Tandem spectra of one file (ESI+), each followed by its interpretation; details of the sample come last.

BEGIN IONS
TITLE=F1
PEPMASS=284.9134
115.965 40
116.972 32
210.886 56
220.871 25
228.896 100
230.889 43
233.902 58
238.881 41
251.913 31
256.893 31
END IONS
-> Likely inorganic or metal-containing ion. Estimated probability 0.80. RT = 623 s

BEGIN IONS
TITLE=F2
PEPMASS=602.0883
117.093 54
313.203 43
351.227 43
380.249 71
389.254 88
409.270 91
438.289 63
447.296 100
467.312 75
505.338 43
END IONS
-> Small ions: 117.093 C6H13O2+. No formula scored well. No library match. RT = 626 s

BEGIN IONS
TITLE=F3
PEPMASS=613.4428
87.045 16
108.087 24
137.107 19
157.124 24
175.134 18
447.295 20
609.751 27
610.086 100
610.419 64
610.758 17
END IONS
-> Small ions: 87.045 C4H7O2+. No formula scored well. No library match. RT = 633 s

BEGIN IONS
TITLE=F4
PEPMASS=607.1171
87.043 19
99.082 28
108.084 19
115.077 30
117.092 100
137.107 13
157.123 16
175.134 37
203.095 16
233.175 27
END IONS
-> Small ions: 87.043 C4H7O2+. No formula scored well. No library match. RT = 634 s

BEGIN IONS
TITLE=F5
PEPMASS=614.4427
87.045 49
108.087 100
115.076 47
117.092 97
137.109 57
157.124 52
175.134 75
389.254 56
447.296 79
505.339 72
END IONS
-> Small ions: 137.109 C8H13N2+, 87.045 C4H7O2+. No formula scored well. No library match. RT = 639 s

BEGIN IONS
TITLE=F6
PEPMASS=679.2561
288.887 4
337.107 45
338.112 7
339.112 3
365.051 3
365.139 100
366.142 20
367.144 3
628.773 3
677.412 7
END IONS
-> Formula candidates: C31H44NaO15+ (83% of fragment height). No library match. RT = 642 s

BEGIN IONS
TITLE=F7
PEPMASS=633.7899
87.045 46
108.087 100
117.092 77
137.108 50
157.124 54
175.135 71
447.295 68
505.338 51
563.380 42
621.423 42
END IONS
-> Small ions: 137.108 C8H13N2+, 87.045 C4H7O2+. No formula scored well. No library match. RT = 654 s

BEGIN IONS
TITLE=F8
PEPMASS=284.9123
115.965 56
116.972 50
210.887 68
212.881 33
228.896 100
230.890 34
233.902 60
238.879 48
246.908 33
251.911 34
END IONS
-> Likely inorganic or metal-containing ion. Estimated probability 0.80. RT = 655 s

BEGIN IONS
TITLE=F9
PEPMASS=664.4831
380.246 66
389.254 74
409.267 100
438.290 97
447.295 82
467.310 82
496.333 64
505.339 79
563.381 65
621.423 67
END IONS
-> Formula candidates: C35H70NO8S+ (82% of fragment height). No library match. RT = 671 s

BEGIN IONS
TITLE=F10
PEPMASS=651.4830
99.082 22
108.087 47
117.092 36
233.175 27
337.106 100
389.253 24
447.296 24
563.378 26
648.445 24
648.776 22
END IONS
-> Small ions: 99.082 C6H11O+. No formula scored well. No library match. RT = 671 s

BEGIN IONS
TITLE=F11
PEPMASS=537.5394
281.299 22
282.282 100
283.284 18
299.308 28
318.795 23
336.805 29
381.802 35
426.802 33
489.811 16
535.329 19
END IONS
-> [M+H]+ of C34H68N2O2; a weak lead is N-[2-(hexadecanoylamino)ethyl]hexadecanamide, CCCCCCCCCCCCCCCC(=O)NCCNC(=O)CCCCCCCCCCCCCCC or something close to it. Much of the strong signal is not assigned to this ion. RT = 679 s

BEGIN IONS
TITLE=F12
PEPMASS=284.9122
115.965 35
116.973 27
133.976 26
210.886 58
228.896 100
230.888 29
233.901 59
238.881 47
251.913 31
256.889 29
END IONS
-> Likely inorganic or metal-containing ion. Estimated probability 0.80. RT = 687 s

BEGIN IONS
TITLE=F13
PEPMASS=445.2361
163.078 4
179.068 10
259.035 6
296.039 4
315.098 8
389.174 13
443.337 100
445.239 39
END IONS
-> Best ion formula, uncertain: C20H39NaO7P+. A better scan would help confirm this. Much of the strong signal is not assigned to this ion. RT = 708 s

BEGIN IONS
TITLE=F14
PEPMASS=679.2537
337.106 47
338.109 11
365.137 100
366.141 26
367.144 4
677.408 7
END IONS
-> Formula candidates: C40H39O10+ (91% of fragment height). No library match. RT = 713 s

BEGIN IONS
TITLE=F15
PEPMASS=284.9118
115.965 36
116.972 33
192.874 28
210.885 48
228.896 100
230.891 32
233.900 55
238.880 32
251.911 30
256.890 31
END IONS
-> Likely inorganic or metal-containing ion. Estimated probability 0.80. RT = 717 s

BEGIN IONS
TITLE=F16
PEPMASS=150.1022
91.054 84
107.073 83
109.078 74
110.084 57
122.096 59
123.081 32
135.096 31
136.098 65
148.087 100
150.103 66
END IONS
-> Ion formula C8H12N3+; adduct and structure open. Estimated probability 0.95. RT = 730 s.
Annotated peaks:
  150.103 = C8H12N3+ precursor
  109.078 = C6H9N2+
  91.054 = C7H7+

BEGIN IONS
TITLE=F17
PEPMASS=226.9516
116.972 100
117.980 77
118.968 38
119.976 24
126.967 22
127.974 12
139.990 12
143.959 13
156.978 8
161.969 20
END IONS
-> Likely inorganic or metal-containing ion. Estimated probability 0.80. RT = 731 s

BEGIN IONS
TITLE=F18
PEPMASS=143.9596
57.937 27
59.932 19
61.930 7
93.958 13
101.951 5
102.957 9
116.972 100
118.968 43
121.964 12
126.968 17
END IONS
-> Likely inorganic or metal-containing ion. Estimated probability 0.80. RT = 732 s

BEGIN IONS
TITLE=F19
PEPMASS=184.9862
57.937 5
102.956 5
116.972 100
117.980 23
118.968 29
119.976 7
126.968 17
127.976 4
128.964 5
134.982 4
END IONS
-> Likely inorganic or metal-containing ion. Estimated probability 0.80. RT = 733 s

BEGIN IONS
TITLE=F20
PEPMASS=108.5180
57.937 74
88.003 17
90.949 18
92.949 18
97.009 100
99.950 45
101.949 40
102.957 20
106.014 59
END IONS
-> Likely inorganic or metal-containing ion. A better scan would help confirm this. Estimated probability 0.78. RT = 733 s

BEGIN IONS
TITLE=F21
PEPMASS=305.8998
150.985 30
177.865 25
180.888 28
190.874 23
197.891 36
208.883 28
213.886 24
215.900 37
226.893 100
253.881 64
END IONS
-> Likely inorganic or metal-containing ion. Estimated probability 0.80. RT = 741 s

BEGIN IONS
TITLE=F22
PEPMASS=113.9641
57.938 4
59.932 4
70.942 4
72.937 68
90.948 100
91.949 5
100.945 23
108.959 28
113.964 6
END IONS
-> Likely inorganic or metal-containing ion. Estimated probability 0.80. RT = 744 s

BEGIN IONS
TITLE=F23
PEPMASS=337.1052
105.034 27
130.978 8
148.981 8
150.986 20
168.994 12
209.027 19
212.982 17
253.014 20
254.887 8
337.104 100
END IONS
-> Best ion formula, uncertain: C18H18NaO5+. A better scan would help confirm this. RT = 745 s

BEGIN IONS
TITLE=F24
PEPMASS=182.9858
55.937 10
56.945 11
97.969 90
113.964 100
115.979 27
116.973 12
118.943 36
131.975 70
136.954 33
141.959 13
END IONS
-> Likely inorganic or metal-containing ion. Estimated probability 0.80. RT = 746 s

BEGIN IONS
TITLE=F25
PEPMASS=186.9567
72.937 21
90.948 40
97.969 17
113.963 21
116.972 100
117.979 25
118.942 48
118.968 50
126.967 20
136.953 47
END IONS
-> Likely inorganic or metal-containing ion. Estimated probability 0.80. RT = 747 s

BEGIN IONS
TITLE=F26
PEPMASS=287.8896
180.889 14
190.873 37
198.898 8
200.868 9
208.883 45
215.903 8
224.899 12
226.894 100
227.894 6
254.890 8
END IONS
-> Likely inorganic or metal-containing ion. Estimated probability 0.80. RT = 748 s

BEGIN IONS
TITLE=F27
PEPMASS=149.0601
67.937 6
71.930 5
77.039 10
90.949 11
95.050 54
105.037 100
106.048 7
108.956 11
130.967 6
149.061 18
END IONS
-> Ion formula C9H9O2+; adduct and structure open. A better scan would help confirm this. Much of the strong signal is not assigned to this ion. RT = 750 s

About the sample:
Organism or sample type: Homo sapiens
Acquired on: maXis
Preparation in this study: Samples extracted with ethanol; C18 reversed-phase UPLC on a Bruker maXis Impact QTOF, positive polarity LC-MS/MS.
Clinical group: healthy late preterm infant
Material: skin swab
Method: C18 RP-UPLC maXis Impact positive mode
